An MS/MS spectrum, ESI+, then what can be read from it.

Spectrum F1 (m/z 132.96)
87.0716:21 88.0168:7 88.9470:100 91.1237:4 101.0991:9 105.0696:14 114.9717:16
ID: Likely inorganic or metal-containing ion. A better scan would help confirm this. Observed at 362 s.

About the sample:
Sample origin: Homo sapiens
Mass spectrometer: LTQ Orbitrap Velos (Thermo Scientific)
Preparation in this study: Plasma extraction, reverse phase LC-MS on LTQ Orbitrap Velos, positive electrospray ionization, two analytical batches with pooled QC injections.
Material: maternal plasma
Dataset: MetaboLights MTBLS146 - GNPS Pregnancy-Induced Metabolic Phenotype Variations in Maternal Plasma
